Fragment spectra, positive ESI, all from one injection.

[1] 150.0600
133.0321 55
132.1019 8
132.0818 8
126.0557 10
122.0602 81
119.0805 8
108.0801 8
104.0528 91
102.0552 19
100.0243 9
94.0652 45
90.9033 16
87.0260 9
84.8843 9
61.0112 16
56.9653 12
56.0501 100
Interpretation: By mass alone: 102.0552 C4H8NO2+, 56.0501 C3H6N+. RT = 27 s

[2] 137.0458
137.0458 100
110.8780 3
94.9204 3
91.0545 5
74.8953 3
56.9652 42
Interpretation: Ion formula probably C5H5N4O+. RT = 46 s

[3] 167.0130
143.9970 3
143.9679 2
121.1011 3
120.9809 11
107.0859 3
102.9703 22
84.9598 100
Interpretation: Reads as inorganic or metal-containing ion. RT = 174 s

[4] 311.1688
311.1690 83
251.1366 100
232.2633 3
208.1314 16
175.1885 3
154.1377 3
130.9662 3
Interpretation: Ion formula probably C12H24N4NaO4+. RT = 195 s.
Peak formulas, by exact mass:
311.1690: C12H24N4NaO4+ (precursor)
251.1366: C11H20N2NaO3+
208.1314: C10H19NNaO2+

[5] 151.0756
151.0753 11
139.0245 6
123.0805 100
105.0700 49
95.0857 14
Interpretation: C9H11O2+; most likely C9H10O2 as [M+H]+. No structure assigned. RT = 204 s.
Ranked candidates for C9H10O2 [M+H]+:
3-methyl-5,6-dihydro-4H-1-benzofuran-2-one, CC1=C2CCCC=C2OC1=O 0.11
3-oxotricyclo[3.3.0.02,8]octane-1-carbaldehyde, O=CC12C3CCC1C2C(=O)C3 0.04
3-(3-methyl-2-oxocyclopent-3-en-1-ylidene)propanal, CC1=CCC(=CCC=O)C1=O 0.03
other 0.82
Peak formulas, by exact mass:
151.0753: C9H11O2+ (precursor)
123.0805: C8H11O+
105.0700: C8H9+
95.0857: C7H11+

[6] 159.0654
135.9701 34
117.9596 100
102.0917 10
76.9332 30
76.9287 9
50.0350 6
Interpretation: Reads as inorganic or metal-containing ion. RT = 365 s

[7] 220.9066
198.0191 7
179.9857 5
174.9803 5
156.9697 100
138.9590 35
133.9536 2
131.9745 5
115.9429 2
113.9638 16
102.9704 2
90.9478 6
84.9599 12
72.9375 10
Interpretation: Reads as inorganic or metal-containing ion. RT = 720 s

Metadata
Species: Mus musculus
Acquired on: Q Exactive
Preparation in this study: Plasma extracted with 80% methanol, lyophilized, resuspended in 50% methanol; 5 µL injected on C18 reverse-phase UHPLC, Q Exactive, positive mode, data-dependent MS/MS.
Sample metadata: setting: chronic disruption of rhythms; method: C18 reverse phase, positive mode, Q Exactive; time: day 64; treatment: heat-killed Mycobacterium vaccae immunization; strain: C57BL/6N; material: blood plasma; social defeat: no (home cage control); latitude and longitude as deposited: 40.10 N, 107.25 W
Study: ONR Primary - plasma
Repository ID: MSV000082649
